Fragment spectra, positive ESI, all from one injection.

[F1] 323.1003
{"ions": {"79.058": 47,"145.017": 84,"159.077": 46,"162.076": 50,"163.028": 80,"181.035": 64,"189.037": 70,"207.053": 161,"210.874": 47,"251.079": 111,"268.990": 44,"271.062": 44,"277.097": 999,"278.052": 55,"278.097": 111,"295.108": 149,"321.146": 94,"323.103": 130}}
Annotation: Best ion formula, uncertain: C18H15N2O4+. A better scan would help confirm this. It comes off at 1.7 min.
Fragment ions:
m/z 323.103 precursor
m/z 295.108 C17H15N2O3+ (loss of CO)
m/z 277.097 C17H13N2O2+ (loss of CH2O2)
m/z 207.053 C10H9NO4+•

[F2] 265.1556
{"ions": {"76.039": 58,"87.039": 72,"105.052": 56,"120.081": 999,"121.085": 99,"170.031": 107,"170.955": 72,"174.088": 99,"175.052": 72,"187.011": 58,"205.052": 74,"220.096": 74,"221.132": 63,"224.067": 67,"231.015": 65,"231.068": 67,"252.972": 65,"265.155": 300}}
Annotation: C14H21N2O3+; most likely C14H20N2O3 as [M+H]+. No structure assigned. A better scan would help confirm this. It comes off at 2.1 min.
Candidates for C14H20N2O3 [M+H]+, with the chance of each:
Phenylalanylvaline, CC(C)C(NC(=O)C(N)Cc1ccccc1)C(=O)O: 13%
something else: 87%
Fragment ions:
m/z 265.155 precursor
m/z 220.096 C12H14NO3+ (loss of C2H7N)
m/z 120.081 C8H10N+
m/z 76.039 C2H6NO2+

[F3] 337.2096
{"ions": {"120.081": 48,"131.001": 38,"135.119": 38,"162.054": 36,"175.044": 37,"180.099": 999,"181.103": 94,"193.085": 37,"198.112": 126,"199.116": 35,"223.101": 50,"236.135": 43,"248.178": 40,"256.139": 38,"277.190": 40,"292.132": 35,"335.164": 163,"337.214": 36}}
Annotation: Best ion formula, uncertain: C16H30N2NaO4+. It comes off at 2.3 min.
Fragment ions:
m/z 198.112 C10H16NO3+
m/z 180.099 C8H15NNaO2+
m/z 120.081 C8H10N+

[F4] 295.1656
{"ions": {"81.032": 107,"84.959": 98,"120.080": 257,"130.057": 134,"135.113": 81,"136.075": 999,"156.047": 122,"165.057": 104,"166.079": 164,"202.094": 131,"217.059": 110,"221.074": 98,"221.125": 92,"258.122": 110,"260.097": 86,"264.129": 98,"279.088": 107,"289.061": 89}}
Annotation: Best ion formula, uncertain: C15H23N2O4+. Class: Carboxylic acids and derivatives. It comes off at 2.0 min.
Fragment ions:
m/z 165.057 C12H7N+•
m/z 136.075 C8H10NO+
m/z 135.113 C5H15N2O2+
m/z 120.080 C8H10N+

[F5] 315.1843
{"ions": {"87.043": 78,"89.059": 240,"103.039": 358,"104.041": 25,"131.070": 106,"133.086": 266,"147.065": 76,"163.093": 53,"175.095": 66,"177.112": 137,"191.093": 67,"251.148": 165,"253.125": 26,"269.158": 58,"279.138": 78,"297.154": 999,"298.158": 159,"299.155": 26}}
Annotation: Reads as magnesium adduct ion (MgC15H31O3S+). It comes off at 2.2 min.

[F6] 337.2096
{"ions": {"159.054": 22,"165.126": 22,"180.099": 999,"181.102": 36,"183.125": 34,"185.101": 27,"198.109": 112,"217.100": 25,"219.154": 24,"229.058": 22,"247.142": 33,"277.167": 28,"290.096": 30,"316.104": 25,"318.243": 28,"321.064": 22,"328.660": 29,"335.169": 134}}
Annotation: Best ion formula, uncertain: C16H30N2NaO4+. It comes off at 2.2 min.
Fragment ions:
m/z 198.109 C8H17NNaO3+
m/z 180.099 C8H15NNaO2+

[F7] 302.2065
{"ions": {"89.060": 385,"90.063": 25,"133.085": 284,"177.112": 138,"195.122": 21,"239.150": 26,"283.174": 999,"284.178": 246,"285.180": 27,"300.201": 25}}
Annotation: Reads as magnesium adduct ion (MgC16H31O2Na+). It comes off at 2.1 min.

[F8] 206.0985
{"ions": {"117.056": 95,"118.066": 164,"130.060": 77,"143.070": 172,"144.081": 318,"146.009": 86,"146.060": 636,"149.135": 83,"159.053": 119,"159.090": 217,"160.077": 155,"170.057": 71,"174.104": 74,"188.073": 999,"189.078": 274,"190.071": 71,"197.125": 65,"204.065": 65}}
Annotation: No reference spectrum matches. No formula scored well. Small ions: 144.081 C10H10N+, 118.066 C8H8N+. It comes off at 1.3 min.

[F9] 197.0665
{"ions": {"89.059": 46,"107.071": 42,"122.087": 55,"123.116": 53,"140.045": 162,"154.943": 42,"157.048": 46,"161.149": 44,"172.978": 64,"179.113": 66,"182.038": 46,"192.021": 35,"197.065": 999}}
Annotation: [M+H]+ of C7H8N4O3; a weak lead is 1,7-dimethyluric acid, Cn1c(=O)[nH]c2[nH]c(=O)n(C)c2c1=O or something close to it. It comes off at 1.3 min.

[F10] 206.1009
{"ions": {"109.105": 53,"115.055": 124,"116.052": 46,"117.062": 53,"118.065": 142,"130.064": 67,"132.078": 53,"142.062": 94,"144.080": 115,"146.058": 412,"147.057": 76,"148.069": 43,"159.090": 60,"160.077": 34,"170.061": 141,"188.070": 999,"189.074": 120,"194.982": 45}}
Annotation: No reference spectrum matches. No formula scored well. Small ions: 144.080 C10H10N+, 118.065 C8H8N+, 115.055 C9H7+. It comes off at 1.3 min.

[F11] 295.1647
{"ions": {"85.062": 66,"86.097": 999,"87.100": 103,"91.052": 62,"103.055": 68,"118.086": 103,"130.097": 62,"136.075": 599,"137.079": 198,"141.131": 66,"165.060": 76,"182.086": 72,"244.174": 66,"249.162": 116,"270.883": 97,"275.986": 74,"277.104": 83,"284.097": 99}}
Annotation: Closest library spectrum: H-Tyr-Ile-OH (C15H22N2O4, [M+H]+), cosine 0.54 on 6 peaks; too weak to name it. Formula candidates: C15H23N2O4+, score 0.65. Top candidate: [M+H]+ of C15H22N2O4. If C15H23N2O4+: fragment formulas: 136.075 C8H10NO+, 118.086 C5H12NO2+, 86.097 C5H12N+. It comes off at 2.3 min.

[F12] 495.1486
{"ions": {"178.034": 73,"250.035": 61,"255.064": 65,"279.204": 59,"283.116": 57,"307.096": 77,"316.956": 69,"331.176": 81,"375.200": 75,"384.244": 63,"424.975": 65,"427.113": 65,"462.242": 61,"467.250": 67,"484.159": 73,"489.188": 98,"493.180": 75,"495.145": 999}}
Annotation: Best ion formula, uncertain: C19H28KN4O9+. Another ion of the same compound would help confirm this. It comes off at 2.3 min.

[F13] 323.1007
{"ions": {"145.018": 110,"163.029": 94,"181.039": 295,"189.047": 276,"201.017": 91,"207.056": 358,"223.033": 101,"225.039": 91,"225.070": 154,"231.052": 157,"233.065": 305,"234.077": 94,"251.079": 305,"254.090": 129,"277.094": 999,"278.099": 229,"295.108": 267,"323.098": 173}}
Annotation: Reads as metal adduct ion. It comes off at 1.8 min.

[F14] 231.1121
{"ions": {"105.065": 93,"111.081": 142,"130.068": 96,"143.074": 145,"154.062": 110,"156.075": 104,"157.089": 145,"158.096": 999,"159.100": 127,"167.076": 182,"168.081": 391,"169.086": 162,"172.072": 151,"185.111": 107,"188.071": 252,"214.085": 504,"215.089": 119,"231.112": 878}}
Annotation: Likely Tetrahydroharman-3-carboxylic acid, CC1NC(C(=O)O)Cc2c1[nH]c1ccccc21 (C13H14N2O2, [M+H]+). Class: Harmala alkaloids. It comes off at 2.2 min.
Candidates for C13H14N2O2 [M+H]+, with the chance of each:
Tetrahydroharman-3-carboxylic acid, CC1NC(C(=O)O)Cc2c1[nH]c1ccccc21: 83%
something else: 17%
Fragment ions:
m/z 231.112 precursor
m/z 214.085 C13H12NO2+ (loss of NH3)
m/z 188.071 C11H10NO2+ (loss of C2H5N)
m/z 168.081 C12H10N+ (loss of CH5NO2)
m/z 158.096 C11H12N+ (loss of C2H3NO2)
m/z 157.089 C11H11N+•
m/z 111.081 C7H11O+
m/z 105.065 C3H9N2O2+

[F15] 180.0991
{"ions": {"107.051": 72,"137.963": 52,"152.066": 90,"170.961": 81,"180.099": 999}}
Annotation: Best ion formula, uncertain: C8H15NNaO2+. A better scan would help confirm this. It comes off at 2.3 min.

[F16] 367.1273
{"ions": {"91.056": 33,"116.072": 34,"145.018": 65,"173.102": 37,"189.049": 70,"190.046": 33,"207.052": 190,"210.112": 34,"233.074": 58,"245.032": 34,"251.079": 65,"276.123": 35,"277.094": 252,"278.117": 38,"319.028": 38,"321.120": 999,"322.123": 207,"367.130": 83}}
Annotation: Best ion formula, uncertain: C20H19N2O5+. A better scan would help confirm this. It comes off at 2.1 min.

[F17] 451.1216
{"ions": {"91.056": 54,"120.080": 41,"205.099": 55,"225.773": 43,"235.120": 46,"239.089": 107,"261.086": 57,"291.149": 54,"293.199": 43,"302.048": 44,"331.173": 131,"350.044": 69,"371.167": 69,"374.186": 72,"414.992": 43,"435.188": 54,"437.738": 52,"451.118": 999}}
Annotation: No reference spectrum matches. No formula scored well. Small ions: 120.080 C8H10N+. It comes off at 2.1 min.

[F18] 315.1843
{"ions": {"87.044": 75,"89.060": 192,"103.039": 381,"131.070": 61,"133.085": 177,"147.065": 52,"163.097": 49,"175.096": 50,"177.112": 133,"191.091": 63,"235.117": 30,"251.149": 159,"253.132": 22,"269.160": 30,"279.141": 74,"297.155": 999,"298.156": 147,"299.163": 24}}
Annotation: Reads as magnesium adduct ion (MgC15H31O3S+). It comes off at 2.1 min.

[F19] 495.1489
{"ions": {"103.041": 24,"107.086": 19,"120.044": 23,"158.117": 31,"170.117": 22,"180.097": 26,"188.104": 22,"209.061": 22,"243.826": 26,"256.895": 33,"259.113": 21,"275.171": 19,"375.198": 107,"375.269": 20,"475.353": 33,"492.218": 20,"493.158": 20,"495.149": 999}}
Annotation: Best ion formula, uncertain: C19H28KN4O9+. Another ion of the same compound would help confirm this. It comes off at 2.3 min.

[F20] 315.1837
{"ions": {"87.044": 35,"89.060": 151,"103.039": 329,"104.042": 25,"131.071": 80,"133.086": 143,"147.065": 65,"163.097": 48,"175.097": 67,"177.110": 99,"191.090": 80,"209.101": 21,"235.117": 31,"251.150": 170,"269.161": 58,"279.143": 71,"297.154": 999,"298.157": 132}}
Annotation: Reads as magnesium adduct ion (MgC15H31O3S+). It comes off at 2.1 min.

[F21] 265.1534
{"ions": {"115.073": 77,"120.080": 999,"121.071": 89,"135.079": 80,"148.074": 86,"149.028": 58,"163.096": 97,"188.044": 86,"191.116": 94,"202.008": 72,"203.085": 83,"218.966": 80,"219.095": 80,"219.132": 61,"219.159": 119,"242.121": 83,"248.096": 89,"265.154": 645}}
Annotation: Likely Phenylalanylvaline, CC(C)C(NC(=O)C(N)Cc1ccccc1)C(=O)O or a close isomer (C14H20N2O3, [M+H]+). Class: Carboxylic acids and derivatives. A better scan would help confirm this. It comes off at 2.1 min.
Candidates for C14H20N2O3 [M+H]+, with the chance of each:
Phenylalanylvaline, CC(C)C(NC(=O)C(N)Cc1ccccc1)C(=O)O: 75%
something else: 25%
Fragment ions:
m/z 265.154 precursor
m/z 120.080 C8H10N+

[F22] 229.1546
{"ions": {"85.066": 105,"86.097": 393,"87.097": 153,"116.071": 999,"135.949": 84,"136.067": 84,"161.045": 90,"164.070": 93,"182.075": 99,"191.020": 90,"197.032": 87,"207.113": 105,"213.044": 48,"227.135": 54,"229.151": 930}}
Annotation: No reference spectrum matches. Formula candidates: C11H21N2O3+, score 0.26. Small ions: 116.071 C5H10NO2+, 86.097 C5H12N+, 85.066 C5H9O+. It comes off at 1.5 min.

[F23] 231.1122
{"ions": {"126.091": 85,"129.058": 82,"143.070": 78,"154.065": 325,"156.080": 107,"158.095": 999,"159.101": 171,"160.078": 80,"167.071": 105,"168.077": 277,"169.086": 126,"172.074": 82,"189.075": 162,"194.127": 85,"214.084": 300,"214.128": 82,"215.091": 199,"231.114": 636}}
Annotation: C13H15N2O2+; most likely C13H14N2O2 as [M+H]+. No structure assigned. It comes off at 2.2 min.
Candidates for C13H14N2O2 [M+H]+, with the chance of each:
Tetrahydroharman-3-carboxylic acid, CC1NC(C(=O)O)Cc2c1[nH]c1ccccc21: 14%
Cn1c2c(c3ccccc31)CC(O)CNC2=O: 4%
something else: 82%
Fragment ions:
m/z 231.114 precursor
m/z 158.095 C11H12N+ (loss of C2H3NO2)
m/z 156.080 C11H10N+ (loss of C2H5NO2)
m/z 154.065 C11H8N+ (loss of C2H7NO2)
m/z 126.091 C7H12NO+

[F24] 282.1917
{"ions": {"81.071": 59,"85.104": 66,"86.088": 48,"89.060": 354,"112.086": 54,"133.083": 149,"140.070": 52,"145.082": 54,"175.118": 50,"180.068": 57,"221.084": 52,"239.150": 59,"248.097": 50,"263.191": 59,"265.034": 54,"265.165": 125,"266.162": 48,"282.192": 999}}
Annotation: Best ion formula, uncertain: C12H28NO6+. A better scan would help confirm this. It comes off at 2.4 min.

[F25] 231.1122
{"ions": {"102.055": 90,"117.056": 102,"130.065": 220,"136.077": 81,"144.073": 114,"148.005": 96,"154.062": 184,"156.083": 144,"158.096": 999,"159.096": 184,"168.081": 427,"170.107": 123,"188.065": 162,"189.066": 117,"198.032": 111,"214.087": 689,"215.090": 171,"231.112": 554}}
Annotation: Likely Tetrahydroharman-3-carboxylic acid, CC1NC(C(=O)O)Cc2c1[nH]c1ccccc21 (C13H14N2O2, [M+H]+). Class: Harmala alkaloids. It comes off at 2.1 min.
Candidates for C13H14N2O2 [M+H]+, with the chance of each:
Tetrahydroharman-3-carboxylic acid, CC1NC(C(=O)O)Cc2c1[nH]c1ccccc21: 70%
something else: 30%
Fragment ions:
m/z 231.112 precursor
m/z 214.087 C13H12NO2+ (loss of NH3)
m/z 189.066 C10H9N2O2+ (loss of C3H6)
m/z 168.081 C12H10N+ (loss of CH5NO2)
m/z 158.096 C11H12N+ (loss of C2H3NO2)
m/z 136.077 C8H10NO+ (loss of C5H5NO)
m/z 130.065 C9H8N+ indolylmethyl (quinolinium)
m/z 117.056 C8H7N+•
m/z 102.055 C4H8NO2+

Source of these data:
Organism or sample type: Homo sapiens
Instrument: maXis
Study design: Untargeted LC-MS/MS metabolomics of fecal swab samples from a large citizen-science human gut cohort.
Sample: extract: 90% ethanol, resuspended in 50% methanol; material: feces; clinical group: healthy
Project: AmericanGut3K dataset
Accession: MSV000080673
